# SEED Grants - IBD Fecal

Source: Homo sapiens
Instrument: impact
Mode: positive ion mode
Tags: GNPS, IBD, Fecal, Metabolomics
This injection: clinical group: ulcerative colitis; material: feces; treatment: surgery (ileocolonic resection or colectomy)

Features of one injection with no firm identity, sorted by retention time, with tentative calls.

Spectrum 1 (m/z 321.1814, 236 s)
[83.0870,194] <C6H11+>
[108.0818,886] <C7H10N+>
[109.0869,45]
[122.0983,59]
[126.0918,346] <C7H12NO+ (C10H13NO3 lost)>
[134.0977,59] <C9H12N+ (C8H13NO4 lost)>
[136.0763,1000] <C8H10NO+ (C9H15NO3 lost)>
[137.0809,79]
[148.0775,100] <C9H10NO+ (C8H15NO3 lost)>
[150.0923,962] <C9H12NO+ (C8H13NO3 lost)>
[151.0952,98]
[166.0879,63] <C9H12NO2+ (C8H13NO2 lost)>
[168.1024,662] <C9H14NO2+ (C8H11NO2 lost)>
[169.1059,84]
[178.0870,414] <C10H12NO2+ (C7H13NO2 lost)>
[179.0896,49]
[194.0809,50]
[196.0971,262] <C10H14NO3+ (C7H11NO lost)>
[197.1010,41]
[233.1653,103] <C14H21N2O+ (C3H4O3 lost)>
[261.1627,45]
[275.1755,79]
Result: Likely formula C17H24N2O4 ([M+H]+, ion C17H25N2O4+). A better scan would help confirm this.

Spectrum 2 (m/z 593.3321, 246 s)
[343.1664,644] <C19H23N2O4+>
[344.1743,1000] <C19H24N2O4+•>
[345.1775,290]
[468.2499,252]
[469.2571,186]
[470.2614,70]
[591.3197,82]
[593.3341,438] <C33H45N4O6+ (precursor)>
Result: Likely formula C33H44N4O6 ([M+H]+, ion C33H45N4O6+). Class: Tetrapyrroles and derivatives.
Chance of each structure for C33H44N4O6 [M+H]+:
CCC1=C(C)C(Cc2[nH]c(C=C3N=C(CC4NC(=O)C(C)C4CC)C(C)=C3CCC(=O)O)c(CCC(=O)O)c2C)NC1=O (in silico), p=0.16
other, p=0.84

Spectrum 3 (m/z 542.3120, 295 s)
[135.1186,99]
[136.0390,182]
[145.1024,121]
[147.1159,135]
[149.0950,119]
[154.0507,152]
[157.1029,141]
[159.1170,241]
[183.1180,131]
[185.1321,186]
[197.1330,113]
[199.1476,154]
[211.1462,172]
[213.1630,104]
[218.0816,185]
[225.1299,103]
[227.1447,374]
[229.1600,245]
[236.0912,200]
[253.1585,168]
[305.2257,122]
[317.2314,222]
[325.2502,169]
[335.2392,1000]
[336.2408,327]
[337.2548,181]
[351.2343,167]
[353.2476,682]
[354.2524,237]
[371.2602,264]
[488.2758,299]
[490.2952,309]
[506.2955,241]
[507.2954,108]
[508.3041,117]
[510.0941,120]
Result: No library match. No confident formula. Fragments with one fitting formula: 154.0507 C7H8NO3+, 145.1024 C11H13+.

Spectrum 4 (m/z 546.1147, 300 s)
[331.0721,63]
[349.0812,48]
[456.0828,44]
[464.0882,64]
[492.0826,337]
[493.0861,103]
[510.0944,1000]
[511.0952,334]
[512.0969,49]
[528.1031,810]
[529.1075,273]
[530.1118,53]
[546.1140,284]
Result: Likely formula C27H19N3O10 ([M+H]+, ion C27H20N3O10+).

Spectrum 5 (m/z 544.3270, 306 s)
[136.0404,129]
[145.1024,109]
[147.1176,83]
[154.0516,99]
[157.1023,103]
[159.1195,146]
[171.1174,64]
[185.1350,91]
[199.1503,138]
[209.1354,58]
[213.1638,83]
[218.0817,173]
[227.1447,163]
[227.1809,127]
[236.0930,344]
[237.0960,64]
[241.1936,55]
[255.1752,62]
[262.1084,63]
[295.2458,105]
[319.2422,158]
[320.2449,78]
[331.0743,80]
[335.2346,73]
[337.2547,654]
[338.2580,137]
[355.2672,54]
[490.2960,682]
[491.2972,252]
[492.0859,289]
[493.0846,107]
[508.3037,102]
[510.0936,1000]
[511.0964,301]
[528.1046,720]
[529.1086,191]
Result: Composition C31H46NO7+; not identified further. A better scan would help confirm this.

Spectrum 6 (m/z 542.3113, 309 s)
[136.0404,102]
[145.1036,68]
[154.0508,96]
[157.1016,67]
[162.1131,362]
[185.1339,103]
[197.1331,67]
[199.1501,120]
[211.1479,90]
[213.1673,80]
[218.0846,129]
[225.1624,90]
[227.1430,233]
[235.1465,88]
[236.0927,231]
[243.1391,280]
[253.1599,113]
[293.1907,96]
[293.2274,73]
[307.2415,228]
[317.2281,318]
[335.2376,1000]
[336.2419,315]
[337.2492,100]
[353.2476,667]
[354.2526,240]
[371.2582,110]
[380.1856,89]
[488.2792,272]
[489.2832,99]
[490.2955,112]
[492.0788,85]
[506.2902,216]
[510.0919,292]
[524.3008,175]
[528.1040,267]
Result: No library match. No confident formula. Losses from the precursor: H2O to 524.3008, 2 H2O to 506.2902, 3 H2O to 488.2792. Fragments with one fitting formula: 162.1131 C7H16NO3+, 157.1016 C12H13+, 154.0508 C7H8NO3+.

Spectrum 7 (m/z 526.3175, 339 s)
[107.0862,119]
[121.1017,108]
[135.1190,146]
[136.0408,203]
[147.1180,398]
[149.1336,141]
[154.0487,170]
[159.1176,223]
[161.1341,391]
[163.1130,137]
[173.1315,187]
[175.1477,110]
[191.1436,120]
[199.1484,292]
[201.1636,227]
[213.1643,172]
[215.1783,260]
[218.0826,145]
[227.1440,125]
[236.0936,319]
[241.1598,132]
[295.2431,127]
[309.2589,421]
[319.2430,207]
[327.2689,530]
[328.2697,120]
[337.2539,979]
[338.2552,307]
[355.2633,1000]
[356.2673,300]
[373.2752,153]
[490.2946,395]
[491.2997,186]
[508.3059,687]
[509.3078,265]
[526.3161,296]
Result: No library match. No confident formula. Fragments with one fitting formula: 163.1130 C11H15O+, 159.1176 C12H15+, 149.1336 C11H17+, 147.1180 C11H15+, 121.1017 C9H13+, 107.0862 C8H11+.

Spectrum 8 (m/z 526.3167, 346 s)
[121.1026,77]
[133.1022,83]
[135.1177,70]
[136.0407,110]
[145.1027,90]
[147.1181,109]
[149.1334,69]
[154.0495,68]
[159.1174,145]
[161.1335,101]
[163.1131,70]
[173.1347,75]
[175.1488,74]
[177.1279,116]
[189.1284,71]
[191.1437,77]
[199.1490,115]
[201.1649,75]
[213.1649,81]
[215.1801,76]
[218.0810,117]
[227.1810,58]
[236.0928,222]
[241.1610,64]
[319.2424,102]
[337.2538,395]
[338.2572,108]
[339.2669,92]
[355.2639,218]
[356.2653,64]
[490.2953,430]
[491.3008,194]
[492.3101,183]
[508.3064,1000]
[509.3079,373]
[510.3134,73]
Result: Best ion formula, uncertain: C31H44NO6+.
